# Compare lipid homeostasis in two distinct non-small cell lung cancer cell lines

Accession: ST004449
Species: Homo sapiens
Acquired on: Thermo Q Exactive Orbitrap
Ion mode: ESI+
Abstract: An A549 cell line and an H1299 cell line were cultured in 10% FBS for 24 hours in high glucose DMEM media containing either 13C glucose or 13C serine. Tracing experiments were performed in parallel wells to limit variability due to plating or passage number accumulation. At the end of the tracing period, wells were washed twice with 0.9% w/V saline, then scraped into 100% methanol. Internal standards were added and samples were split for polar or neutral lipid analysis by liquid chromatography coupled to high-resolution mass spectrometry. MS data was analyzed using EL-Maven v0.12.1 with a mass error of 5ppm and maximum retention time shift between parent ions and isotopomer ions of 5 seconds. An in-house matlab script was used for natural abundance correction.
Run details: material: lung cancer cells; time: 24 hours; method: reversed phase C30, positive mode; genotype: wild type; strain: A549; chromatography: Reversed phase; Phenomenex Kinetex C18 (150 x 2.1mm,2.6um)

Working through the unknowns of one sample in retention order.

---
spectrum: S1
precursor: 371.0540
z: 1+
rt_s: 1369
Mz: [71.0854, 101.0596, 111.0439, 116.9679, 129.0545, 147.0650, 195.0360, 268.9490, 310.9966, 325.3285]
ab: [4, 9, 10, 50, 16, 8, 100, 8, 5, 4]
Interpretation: Reads as metal adduct ion. (p = 0.78)

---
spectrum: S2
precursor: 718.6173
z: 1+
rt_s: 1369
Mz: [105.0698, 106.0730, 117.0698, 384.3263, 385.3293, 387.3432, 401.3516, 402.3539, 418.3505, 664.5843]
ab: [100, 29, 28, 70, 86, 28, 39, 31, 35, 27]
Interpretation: Neutral losses: 3 H2O to 664.5843. Small ions: 117.0698 C9H9+, 105.0698 C8H9+.

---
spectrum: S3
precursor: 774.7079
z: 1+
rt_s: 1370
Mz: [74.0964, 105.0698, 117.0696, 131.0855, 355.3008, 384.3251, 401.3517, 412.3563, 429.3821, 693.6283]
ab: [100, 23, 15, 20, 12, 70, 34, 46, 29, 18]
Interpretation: Small ions: 131.0855 C10H11+, 117.0696 C9H9+, 105.0698 C8H9+, 74.0964 C4H12N+.

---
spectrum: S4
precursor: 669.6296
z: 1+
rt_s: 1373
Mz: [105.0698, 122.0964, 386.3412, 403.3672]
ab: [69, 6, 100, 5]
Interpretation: [M+H]+ of C44H80N2O2; a weak lead is CCCCCCCCCCCCCCCCCC(=O)NCc1cccc(CNC(=O)CCCCCCCCCCCCCCCCC)c1 or something close to it. (p = 0.62).
Ranked candidates for C44H80N2O2 [M+H]+: CCCCCCCCCCCCCCCCCC(=O)NCc1cccc(CNC(=O)CCCCCCCCCCCCCCCCC)c1 0.62; other 0.38
Fragment ions: 403.3672: C26H47N2O+; 386.3412: C26H44NO+; 122.0964: C8H12N+; 105.0698: C8H9+

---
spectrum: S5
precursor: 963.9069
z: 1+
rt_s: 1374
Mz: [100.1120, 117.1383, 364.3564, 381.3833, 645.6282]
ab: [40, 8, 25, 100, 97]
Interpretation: Small ions: 117.1383 C6H17N2+, 100.1120 C6H14N+.

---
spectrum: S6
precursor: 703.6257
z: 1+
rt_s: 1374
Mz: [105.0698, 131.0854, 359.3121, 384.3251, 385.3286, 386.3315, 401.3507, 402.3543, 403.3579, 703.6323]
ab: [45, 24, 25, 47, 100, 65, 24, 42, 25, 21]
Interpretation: Small ions: 131.0854 C10H11+, 105.0698 C8H9+.

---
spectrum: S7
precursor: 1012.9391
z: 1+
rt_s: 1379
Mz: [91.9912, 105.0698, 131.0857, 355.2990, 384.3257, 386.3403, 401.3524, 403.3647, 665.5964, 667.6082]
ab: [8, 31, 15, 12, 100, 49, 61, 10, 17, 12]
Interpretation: Small ions: 131.0857 C10H11+, 105.0698 C8H9+.

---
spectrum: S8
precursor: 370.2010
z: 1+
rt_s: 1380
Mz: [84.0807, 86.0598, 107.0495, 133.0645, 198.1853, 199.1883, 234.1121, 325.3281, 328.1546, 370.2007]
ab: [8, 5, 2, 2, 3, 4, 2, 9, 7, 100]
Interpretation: Composition C22H28NO4+; not identified further. (p = 0.94).
Fragment ions: 370.2007: precursor; 328.1546: C19H22NO4+; 234.1121: C13H16NO3+; 133.0645: C9H9O+; 107.0495: C7H7O+; 86.0598: C4H8NO+; 84.0807: C5H10N+

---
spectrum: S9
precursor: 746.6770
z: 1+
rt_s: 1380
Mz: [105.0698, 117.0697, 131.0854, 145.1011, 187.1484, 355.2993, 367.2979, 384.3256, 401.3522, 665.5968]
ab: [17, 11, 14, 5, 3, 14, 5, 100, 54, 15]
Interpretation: Small ions: 145.1011 C11H13+, 131.0854 C10H11+, 117.0697 C9H9+, 105.0698 C8H9+. Ranked ion formulas (unconfirmed): C46H88N3O4+ (98% of fragment height).

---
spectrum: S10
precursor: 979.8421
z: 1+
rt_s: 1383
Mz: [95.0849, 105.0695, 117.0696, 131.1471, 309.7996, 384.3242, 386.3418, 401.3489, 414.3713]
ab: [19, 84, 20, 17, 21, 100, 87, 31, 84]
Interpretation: Small ions: 117.0696 C9H9+, 105.0695 C8H9+, 95.0849 C7H11+.

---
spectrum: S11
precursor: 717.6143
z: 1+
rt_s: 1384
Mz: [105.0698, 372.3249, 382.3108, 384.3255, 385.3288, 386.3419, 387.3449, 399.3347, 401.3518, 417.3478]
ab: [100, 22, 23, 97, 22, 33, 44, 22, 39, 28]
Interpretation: Small ions: 105.0698 C8H9+. Ranked ion formulas (unconfirmed): C44H81N2O5+ (97% of fragment height).

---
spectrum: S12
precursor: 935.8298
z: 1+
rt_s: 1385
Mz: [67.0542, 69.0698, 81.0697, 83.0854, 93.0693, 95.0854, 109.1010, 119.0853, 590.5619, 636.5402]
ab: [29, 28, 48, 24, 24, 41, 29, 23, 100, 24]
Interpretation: Small ions: 119.0853 C9H11+, 109.1010 C8H13+, 95.0854 C7H11+, 93.0693 C7H9+, 83.0854 C6H11+, 81.0697 C6H9+, 69.0698 C5H9+, 67.0542 C5H7+.

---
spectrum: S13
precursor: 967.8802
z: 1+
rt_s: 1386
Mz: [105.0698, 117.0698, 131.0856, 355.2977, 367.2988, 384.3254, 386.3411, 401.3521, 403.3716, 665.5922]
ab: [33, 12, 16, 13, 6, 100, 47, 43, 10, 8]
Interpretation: Small ions: 131.0856 C10H11+, 117.0698 C9H9+, 105.0698 C8H9+.

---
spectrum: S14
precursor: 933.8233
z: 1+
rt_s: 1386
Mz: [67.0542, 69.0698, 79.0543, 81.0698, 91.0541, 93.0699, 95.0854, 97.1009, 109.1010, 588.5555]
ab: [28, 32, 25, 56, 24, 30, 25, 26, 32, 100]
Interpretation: Small ions: 109.1010 C8H13+, 97.1009 C7H13+, 95.0854 C7H11+, 93.0699 C7H9+, 91.0541 C7H7+, 81.0698 C6H9+, 79.0543 C6H7+, 69.0698 C5H9+, 67.0542 C5H7+. Commonly read as 91.0541 (benzyl or tropylium), though other structures fit.

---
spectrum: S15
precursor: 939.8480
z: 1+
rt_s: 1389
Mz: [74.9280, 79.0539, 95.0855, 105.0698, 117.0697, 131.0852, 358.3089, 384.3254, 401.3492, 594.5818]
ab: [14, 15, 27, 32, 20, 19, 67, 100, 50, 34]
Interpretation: Small ions: 131.0852 C10H11+, 117.0697 C9H9+, 105.0698 C8H9+, 95.0855 C7H11+, 79.0539 C6H7+.

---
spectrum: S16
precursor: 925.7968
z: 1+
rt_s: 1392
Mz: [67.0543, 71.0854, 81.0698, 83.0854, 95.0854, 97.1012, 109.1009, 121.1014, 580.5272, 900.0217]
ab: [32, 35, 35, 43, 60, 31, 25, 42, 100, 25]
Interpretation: Small ions: 121.1014 C9H13+, 109.1009 C8H13+, 97.1012 C7H13+, 95.0854 C7H11+, 83.0854 C6H11+, 81.0698 C6H9+, 71.0854 C5H11+, 67.0543 C5H7+.

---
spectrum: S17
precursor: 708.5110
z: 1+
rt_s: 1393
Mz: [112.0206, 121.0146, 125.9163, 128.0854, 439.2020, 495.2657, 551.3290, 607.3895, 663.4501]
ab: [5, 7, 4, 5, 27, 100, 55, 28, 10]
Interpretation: Unassigned.

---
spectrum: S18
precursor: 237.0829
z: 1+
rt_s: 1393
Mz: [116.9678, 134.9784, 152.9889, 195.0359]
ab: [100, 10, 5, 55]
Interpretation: Reads as calcium adduct ion (CaC8H21O3S+). (p = 0.93)

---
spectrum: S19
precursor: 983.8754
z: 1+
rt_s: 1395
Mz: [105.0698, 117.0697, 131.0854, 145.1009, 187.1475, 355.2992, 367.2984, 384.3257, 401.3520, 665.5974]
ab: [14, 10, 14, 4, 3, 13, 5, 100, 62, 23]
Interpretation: Small ions: 131.0854 C10H11+, 117.0697 C9H9+, 105.0698 C8H9+.

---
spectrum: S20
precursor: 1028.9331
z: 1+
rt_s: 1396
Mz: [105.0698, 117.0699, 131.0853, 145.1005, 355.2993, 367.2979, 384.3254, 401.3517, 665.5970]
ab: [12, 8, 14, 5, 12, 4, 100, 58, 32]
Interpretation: Small ions: 131.0853 C10H11+, 117.0699 C9H9+, 105.0698 C8H9+.

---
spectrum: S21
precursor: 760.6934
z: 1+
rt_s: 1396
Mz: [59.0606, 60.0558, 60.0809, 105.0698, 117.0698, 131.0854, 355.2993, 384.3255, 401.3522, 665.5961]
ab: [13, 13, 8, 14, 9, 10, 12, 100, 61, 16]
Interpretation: Small ions: 131.0854 C10H11+, 117.0698 C9H9+, 105.0698 C8H9+, 60.0809 C3H10N+, 59.0606 C2H7N2+.

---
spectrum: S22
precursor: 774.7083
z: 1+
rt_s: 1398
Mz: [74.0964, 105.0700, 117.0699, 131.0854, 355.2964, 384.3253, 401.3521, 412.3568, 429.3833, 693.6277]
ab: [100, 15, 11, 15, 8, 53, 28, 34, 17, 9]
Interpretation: Small ions: 131.0854 C10H11+, 117.0699 C9H9+, 105.0700 C8H9+, 74.0964 C4H12N+.

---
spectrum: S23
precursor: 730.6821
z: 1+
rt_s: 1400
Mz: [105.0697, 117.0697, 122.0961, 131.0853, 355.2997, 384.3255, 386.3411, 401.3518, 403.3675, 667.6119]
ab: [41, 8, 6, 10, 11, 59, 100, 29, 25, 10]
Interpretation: Small ions: 131.0853 C10H11+, 122.0961 C8H12N+, 117.0697 C9H9+, 105.0697 C8H9+. Ranked ion formulas (unconfirmed): C46H88N3O3+ (98% of fragment height).

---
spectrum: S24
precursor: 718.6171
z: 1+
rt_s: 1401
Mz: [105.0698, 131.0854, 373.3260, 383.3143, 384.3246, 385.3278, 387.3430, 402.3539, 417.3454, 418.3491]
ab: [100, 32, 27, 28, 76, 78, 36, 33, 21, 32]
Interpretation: Small ions: 131.0854 C10H11+, 105.0698 C8H9+.

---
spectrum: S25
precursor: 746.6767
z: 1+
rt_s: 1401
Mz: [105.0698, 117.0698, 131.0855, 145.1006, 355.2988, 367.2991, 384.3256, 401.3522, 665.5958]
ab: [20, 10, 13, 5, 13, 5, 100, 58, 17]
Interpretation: Small ions: 131.0855 C10H11+, 117.0698 C9H9+, 105.0698 C8H9+. Ranked ion formulas (unconfirmed): C46H88N3O4+ (100% of fragment height).

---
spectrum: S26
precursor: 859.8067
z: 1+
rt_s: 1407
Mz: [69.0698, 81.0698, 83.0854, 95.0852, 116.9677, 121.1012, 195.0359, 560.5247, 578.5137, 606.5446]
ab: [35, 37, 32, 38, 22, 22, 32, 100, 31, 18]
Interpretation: Small ions: 121.1012 C9H13+, 95.0852 C7H11+, 83.0854 C6H11+, 81.0698 C6H9+, 69.0698 C5H9+.

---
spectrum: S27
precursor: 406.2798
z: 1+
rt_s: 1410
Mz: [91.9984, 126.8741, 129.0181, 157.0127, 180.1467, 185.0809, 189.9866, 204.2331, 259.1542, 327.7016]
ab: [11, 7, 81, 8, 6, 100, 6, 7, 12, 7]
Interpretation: Best ion formula, uncertain: C20H40NO7+. This spectrum alone may not be enough to confirm it. (p = 0.66).
Ranked candidates for C20H36O7 [M+NH4]+: CCCCCCOC(=O)C(O)(CC(=O)OCCCC)CC(=O)OCCCC 0.13; CCCCCCOC(=O)CC(O)(CC(=O)OCCCC)C(=O)OCCCC (in silico) 0.07; other 0.80
Fragment ions: 259.1542: C13H23O5+; 185.0809: C9H13O4+; 157.0127: C6H5O5+; 129.0181: C5H5O4+

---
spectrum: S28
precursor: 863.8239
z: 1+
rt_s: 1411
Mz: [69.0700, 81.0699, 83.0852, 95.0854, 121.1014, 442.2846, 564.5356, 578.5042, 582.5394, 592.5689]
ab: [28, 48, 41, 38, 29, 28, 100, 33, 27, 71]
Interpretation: Small ions: 121.1014 C9H13+, 95.0854 C7H11+, 83.0852 C6H11+, 81.0699 C6H9+, 69.0700 C5H9+.

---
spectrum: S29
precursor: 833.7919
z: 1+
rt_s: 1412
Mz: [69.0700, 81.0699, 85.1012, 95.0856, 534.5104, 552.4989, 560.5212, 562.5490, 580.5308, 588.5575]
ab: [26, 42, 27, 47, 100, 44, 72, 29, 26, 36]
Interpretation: Small ions: 95.0856 C7H11+, 85.1012 C6H13+, 81.0699 C6H9+, 69.0700 C5H9+.

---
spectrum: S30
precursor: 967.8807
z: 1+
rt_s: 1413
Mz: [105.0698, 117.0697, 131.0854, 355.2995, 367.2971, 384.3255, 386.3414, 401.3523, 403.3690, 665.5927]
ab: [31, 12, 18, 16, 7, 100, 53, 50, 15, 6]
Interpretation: Small ions: 131.0854 C10H11+, 117.0697 C9H9+, 105.0698 C8H9+.

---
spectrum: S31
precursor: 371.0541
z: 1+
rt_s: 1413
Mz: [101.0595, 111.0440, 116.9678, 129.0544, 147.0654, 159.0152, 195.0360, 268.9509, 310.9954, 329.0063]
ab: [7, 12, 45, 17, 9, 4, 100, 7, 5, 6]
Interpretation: Reads as metal adduct ion. (p = 0.78)

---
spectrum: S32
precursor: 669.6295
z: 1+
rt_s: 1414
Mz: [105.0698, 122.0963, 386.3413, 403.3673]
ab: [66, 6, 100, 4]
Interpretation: [M+H]+ of C44H80N2O2; a weak lead is CCCCCCCCCCCCCCCCCC(=O)NCc1cccc(CNC(=O)CCCCCCCCCCCCCCCCC)c1 or something close to it. (p = 0.62).
Ranked candidates for C44H80N2O2 [M+H]+: CCCCCCCCCCCCCCCCCC(=O)NCc1cccc(CNC(=O)CCCCCCCCCCCCCCCCC)c1 0.62; other 0.38
Fragment ions: 403.3673: C26H47N2O+; 386.3413: C26H44NO+; 122.0963: C8H12N+; 105.0698: C8H9+

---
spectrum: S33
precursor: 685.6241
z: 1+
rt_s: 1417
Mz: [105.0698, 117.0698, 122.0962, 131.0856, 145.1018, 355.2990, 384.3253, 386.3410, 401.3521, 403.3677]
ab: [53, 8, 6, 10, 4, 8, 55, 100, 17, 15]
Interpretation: Best ion formula, uncertain: C44H81N2O3+. (p = 0.67).
Ranked candidates for C44H80N2O3 [M+H]+: CCCCCCCCCCCCCCCCCC(=O)NCc1cccc(CNC(=O)CCCCCCCCCCC(O)CCCCCC)c1 0.15; CCCCCCCCCCCCCCCCCC(=O)NCc1ccc(CNC(=O)CCCCCCCCCCC(O)CCCCCC)cc1 (in silico) 0.04; other 0.81
Fragment ions: 403.3677: C26H47N2O+; 401.3521: C26H45N2O+; 386.3410: C26H44NO+; 384.3253: C26H42NO+; 355.2990: C25H39O+; 145.1018: C11H13+; 131.0856: C10H11+; 122.0962: C8H12N+; 117.0698: C9H9+; 105.0698: C8H9+

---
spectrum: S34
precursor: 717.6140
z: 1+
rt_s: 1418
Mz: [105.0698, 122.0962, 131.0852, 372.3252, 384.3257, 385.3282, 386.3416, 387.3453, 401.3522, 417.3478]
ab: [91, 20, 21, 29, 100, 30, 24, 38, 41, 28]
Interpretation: Small ions: 131.0852 C10H11+, 122.0962 C8H12N+, 105.0698 C8H9+.
